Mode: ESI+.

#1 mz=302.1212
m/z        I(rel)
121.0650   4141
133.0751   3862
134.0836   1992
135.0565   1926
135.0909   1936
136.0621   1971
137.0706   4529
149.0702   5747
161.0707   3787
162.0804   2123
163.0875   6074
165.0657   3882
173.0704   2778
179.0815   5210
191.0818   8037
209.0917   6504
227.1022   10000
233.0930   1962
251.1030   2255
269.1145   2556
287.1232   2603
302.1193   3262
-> Ion formula probably C11H21NNaO7+. Another ion of the same compound would help confirm this. Much of the strong signal is not assigned to this ion. Elutes at 21 s.

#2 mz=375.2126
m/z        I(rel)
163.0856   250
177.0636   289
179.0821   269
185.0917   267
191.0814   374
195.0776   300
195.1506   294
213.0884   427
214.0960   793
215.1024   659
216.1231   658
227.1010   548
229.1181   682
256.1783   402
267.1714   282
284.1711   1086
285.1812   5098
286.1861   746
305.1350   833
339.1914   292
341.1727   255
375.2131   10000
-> Formula candidates: C17H31N2O7+, score 0.45. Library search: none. Elutes at 27 s.

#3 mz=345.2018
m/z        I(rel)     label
105.0337   1349       C7H5O+
161.0720   565        C9H9N2O+
163.0798   860
167.0818   518        C8H11N2O2+
181.0960   491        C9H13N2O2+
184.0839   515
185.0883   568
191.0810   850
231.1493   1449       C14H19N2O+
249.1599   728        C14H21N2O2+ loss of C2H8O4
255.1690   2759       C13H23N2O3+ loss of C3H6O3
256.1734   704
273.1586   604        C16H21N2O2+ loss of H8O4
275.1228   894        C11H19N2O6+ loss of C5H10
285.1818   1426       C14H25N2O4+ loss of C2H4O2
291.1701   1018       C16H23N2O3+ loss of 3 H2O
309.1812   3574       C16H25N2O4+ loss of 2 H2O
310.1826   575
327.1914   5718       C16H27N2O5+ loss of H2O
328.1919   649
343.1794   477
345.2014   10000      C16H29N2O6+ (precursor)
-> Ion formula probably C16H29N2O6+. Estimated probability 0.70. Elutes at 28 s.

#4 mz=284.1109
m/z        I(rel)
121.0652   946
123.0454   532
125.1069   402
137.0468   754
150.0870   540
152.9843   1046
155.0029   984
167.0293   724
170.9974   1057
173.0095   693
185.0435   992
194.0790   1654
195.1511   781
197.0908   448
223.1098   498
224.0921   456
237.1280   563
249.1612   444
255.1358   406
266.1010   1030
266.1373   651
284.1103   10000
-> Precursor loses H2O to 266.1010. Formula: undetermined. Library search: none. Elutes at 31 s.

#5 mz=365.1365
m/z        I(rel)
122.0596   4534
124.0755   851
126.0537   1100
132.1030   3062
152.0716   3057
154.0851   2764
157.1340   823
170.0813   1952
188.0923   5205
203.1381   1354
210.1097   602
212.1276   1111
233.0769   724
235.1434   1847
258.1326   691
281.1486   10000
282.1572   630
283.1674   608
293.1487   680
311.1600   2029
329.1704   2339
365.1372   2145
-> Formula candidates: C17H21N2O7+, score 0.16. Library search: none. Elutes at 39 s.

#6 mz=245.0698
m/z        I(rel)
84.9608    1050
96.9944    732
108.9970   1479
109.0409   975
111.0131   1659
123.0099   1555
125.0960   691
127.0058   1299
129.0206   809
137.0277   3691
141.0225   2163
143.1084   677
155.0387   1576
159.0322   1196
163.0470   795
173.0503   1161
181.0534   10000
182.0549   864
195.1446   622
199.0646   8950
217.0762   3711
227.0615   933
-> Precursor loses CO to 217.0762, CH2O2 to 199.0646, CH2O2 + H2O to 181.0534. Formula candidates: C8H13N4O3S+, score 0.49; C13H10FN2O2+, score 0.48. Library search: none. Elutes at 64 s.

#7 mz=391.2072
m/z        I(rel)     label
86.0943    816
150.0909   1096       C9H12NO+
164.1066   1616       C10H14NO+
168.1026   734        C9H14NO2+
170.0816   704        C8H12NO3+
194.1190   836        C11H16NO2+
196.1342   1621       C11H18NO2+
212.1274   3401       C11H18NO3+
213.1315   857
214.1421   693        C11H20NO3+
216.1243   790        C10H18NO4+
230.1390   10000      C11H20NO4+
231.1396   673
233.0783   1616       C8H13N2O6+
248.1511   1499       C11H22NO5+
263.1738   658        C15H23N2O2+
307.1647   4727       C16H23N2O4+ loss of CH8O4
309.1784   3845
310.1862   984        C13H28NO7+ loss of C4H3NO
355.1848   969        C17H27N2O6+ loss of 2 H2O
357.2033   1698
373.1985   1127       C17H29N2O7+ loss of H2O
-> Ion C17H31N2O8+, likely [M+H]+ of C17H30N2O8; structure open. Likely class: Carboxylic acids and derivatives. Estimated probability 0.90. Elutes at 73 s.
Chance of each structure for C17H30N2O8 [M+H]+: CC(C)CC(NCC(=O)C(O)C(O)C(O)CO)C(=O)N1CCCC1C(=O)O (in silico) (17%) | CCC(C)C(NCC(=O)C(O)C(O)C(O)CO)C(=O)N1CCCC1C(=O)O (in silico) (3%) | something else (80%)

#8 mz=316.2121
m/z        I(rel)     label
99.0447    634        C5H7O2+
105.0337   7319       C7H5O+
106.0324   559
115.0403   984        C5H7O3+
123.0925   648
126.0539   515        C6H8NO2+
138.0820   470
149.0594   10000      C9H9O2+
150.0599   916
159.0648   1638       C7H11O4+
176.0911   1356       C7H14NO4+
216.1234   5249       C10H18NO4+
217.1264   806
233.1642   900
249.1575   1885
251.1779   728
267.1719   1954
268.1722   668
279.1724   2935
280.1745   529
297.1803   2554
316.2123   1262       C16H30NO5+ (precursor)
-> [M+H]+ of C16H29NO5; a weak lead is COC(=O)CCC(=O)OCCN1C(C)(C)CC(O)CC1(C)C or something close to it. Estimated probability 0.52. Elutes at 87 s.
Chance of each structure for C16H29NO5 [M+H]+: COC(=O)CCC(=O)OCCN1C(C)(C)CC(O)CC1(C)C (41%) | C=C(CC(=O)OC)OOCCN1C(C)(C)CC(O)CC1(C)C (7%) | COC(=O)CCC(=O)OCCN1C(C)(C)CCC(O)C1(C)C (5%) | something else (47%)

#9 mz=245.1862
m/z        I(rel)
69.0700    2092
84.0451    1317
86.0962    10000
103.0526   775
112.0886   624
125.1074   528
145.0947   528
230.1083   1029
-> Formula candidates: C12H25N2O3+, score 0.62. The first would be C12H24N2O3 as [M+H]+. Assuming C12H25N2O3+: fragment formulas: 125.1074 C7H13N2+, 103.0526 C8H7+, 86.0962 C5H12N+, 84.0451 C4H6NO+, 69.0700 C5H9+. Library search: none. Elutes at 153 s.

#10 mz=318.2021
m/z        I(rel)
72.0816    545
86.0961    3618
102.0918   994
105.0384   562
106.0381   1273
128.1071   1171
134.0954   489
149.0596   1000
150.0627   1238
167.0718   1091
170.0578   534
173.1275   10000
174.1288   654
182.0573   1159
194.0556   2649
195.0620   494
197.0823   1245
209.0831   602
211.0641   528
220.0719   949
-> Small ions: 86.0961 C5H12N+, 72.0816 C4H10N+. Possible markers: 86.0961 (leucine or isoleucine immonium). Formula candidates: C14H28N3O5+, score 0.12. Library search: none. Elutes at 153 s.

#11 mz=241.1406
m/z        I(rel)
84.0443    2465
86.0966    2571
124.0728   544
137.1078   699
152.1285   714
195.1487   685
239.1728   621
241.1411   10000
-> Small ions: 86.0966 C5H12N+. Possible markers: 86.0966 (leucine or isoleucine immonium). Formula: undetermined. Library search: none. Elutes at 164 s.

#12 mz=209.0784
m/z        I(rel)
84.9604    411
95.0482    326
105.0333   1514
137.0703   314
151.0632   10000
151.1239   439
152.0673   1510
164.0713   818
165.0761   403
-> Ion formula probably C11H13O4+. Much of the strong signal is not assigned to this ion. Elutes at 166 s.

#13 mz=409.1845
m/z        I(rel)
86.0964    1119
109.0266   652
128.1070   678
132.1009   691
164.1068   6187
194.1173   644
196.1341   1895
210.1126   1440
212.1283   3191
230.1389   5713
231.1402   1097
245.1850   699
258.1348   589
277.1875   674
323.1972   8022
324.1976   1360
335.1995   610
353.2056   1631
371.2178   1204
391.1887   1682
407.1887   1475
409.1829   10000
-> Small ions: 86.0964 C5H12N+. Formula: undetermined. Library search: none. Elutes at 171 s.

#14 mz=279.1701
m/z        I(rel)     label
86.0985    484
93.0695    394
103.0547   1521       C8H7+
120.0810   10000      C8H10N+
121.0838   1168
150.0897   246
159.0129   216
165.0641   317
177.0233   290
178.1230   241
189.0503   227
234.1506   257
262.1458   372
262.1741   312
265.1427   369
-> [M+H]+ of C15H22N2O3; a weak lead is 2-[[(2S)-2-amino-3-phenylpropanoyl]amino]hexanoic acid, CCCCC(NC(=O)C(N)Cc1ccccc1)C(=O)O or something close to it. Likely class: Carboxylic acids and derivatives. A better scan would help confirm this. Estimated probability 0.52. Elutes at 173 s.

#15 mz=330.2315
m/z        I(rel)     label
72.0812    1083       C4H10N+
81.0699    616        C6H9+
83.0610    729
84.0801    1279       C5H10N+
86.0966    3201       C5H12N+
105.0333   1351       C7H5O+
115.0386   1083       C5H7O3+
116.1066   10000      C6H14NO+
120.0803   688        C8H10N+
123.1173   3181       C9H15+
128.1065   1489       C7H14NO+
132.1022   658        C6H14NO2+
142.1209   921        C8H16NO+
149.0590   3865       C9H9O2+
161.0993   628
167.1536   1041
170.1148   699
171.1494   1262
173.1283   4670
233.1269   634
311.1985   706
328.1365   682
-> Ion C17H32NO5+, likely [M+H]+ of C17H31NO5; structure open. A better scan would help confirm this. Estimated probability 0.78. Elutes at 179 s.
Chance of each structure for C17H31NO5 [M+H]+: COCCN1C(C)(C)CC(OC(=O)CCCC(=O)O)CC1(C)C (in silico) (6%) | COCCN1C(C)(C)CC(OC(=O)CCC(=O)OC)CC1(C)C (in silico) (5%) | something else (89%)

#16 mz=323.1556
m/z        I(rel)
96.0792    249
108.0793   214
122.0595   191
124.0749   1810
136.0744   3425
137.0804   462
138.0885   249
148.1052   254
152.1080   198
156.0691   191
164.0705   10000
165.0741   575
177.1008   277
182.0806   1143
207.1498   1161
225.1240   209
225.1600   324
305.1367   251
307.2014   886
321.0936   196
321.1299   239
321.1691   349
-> Formula candidates: C15H23N4O2S+, score 0.17. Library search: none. Elutes at 194 s.

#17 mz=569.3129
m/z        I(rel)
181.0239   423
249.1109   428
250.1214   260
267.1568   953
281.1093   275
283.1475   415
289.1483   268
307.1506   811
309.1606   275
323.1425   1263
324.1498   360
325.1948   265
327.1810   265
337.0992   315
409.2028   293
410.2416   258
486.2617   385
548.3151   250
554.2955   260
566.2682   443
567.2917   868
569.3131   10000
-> Ion formula probably C24H50NaO13+. Another ion of the same compound would help confirm this. Elutes at 202 s.

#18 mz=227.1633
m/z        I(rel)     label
71.0486    2401       C4H7O+
79.0541    1925       C6H7+
81.0688    2375       C6H9+
91.0538    1956       C7H7+
93.0689    2783       C7H9+
95.0854    3333       C7H11+
97.0645    3696       C6H9O+
105.0697   3579       C8H9+
107.0858   4275       C8H11+
109.0643   2905       C7H9O+
109.1006   10000      C8H13+
119.0848   2822       C9H11+
121.1004   2000       C9H13+
123.0797   9604       C8H11O+
125.0953   2812       C8H13O+
131.0847   2428       C10H11+ loss of C3H12O3
133.1012   4116       C10H13+ loss of C3H10O3
137.0946   2301       C9H13O+ loss of C4H10O2
149.1319   2520       C11H17+ loss of C2H6O3
151.1114   9097       C10H15O+ loss of C3H8O2
160.9908   2274
165.1383   6533
-> Ion C13H23O3+, likely [M+H]+ of C13H22O3; structure open. Estimated probability 0.85. Elutes at 208 s.

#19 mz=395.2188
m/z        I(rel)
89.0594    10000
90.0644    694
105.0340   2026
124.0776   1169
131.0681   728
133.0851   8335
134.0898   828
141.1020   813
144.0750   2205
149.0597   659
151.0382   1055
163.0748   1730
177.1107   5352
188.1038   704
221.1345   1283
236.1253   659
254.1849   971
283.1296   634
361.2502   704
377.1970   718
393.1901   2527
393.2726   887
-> Small ions: 144.0750 C5H10N3O2+, 124.0776 C7H10NO+, 89.0594 C4H9O2+. Possible markers: 89.0594 (polyethylene glycol unit). Formula: undetermined. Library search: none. Elutes at 217 s.

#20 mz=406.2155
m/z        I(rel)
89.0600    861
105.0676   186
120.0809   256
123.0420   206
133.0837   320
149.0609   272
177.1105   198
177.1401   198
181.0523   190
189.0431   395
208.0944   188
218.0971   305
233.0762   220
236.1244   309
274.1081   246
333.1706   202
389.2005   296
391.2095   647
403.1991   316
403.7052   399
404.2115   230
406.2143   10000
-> Small ions: 89.0600 C4H9O2+. Possible markers: 89.0600 (polyethylene glycol unit). Formula: undetermined. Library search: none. Elutes at 218 s.

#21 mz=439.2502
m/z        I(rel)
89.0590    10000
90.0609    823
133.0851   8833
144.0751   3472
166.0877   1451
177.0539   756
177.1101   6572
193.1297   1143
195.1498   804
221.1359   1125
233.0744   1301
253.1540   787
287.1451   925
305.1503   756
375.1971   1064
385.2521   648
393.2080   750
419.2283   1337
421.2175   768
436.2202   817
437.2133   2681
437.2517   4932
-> Small ions: 144.0751 C5H10N3O2+, 89.0590 C4H9O2+. Possible markers: 89.0590 (polyethylene glycol unit). Formula: undetermined. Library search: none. Elutes at 223 s.

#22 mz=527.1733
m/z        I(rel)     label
81.0313    136
140.0465   221
153.0533   1154       C8H9O3+
154.0590   391
155.0692   535        C8H11O3+
156.0725   117
181.0482   10000      C9H9O4+
182.0516   1136
183.0512   140
185.0791   2122       C9H13O4+
186.0834   296
199.0586   330
233.0769   193
283.1548   129
319.1486   386
325.0897   479        C15H17O8+
343.0995   148
515.2786   178
524.2876   267
524.3515   124
525.1936   311
525.3004   241
-> [M+H]+ of C24H30O13; a weak lead is COc1cc(C(=O)OCC2OC(Oc3cc(OC)c(OC)c(OC)c3)C(O)C(O)C2O)cc(OC)c1O or something close to it. Likely class: Tannins. Estimated probability 0.53. Elutes at 224 s.
Chance of each structure for C24H30O13 [M+H]+: COc1cc(C(=O)OCC2OC(Oc3cc(OC)c(OC)c(OC)c3)C(O)C(O)C2O)cc(OC)c1O (12%) | COc1cc(OC)c(OC2OC(COC(=O)c3cc(OC)c(O)c(OC)c3)C(O)C(O)C2O)c(OC)c1 (in silico) (4%) | something else (84%)

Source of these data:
Organism or sample type: Homo sapiens
MS platform: maXis
Sample metadata: method: C18 RP-UHPLC, positive, Bruker maXis Impact; material: rectal swab; clinical group: pregnant; treatment: after probiotic supplement
Title: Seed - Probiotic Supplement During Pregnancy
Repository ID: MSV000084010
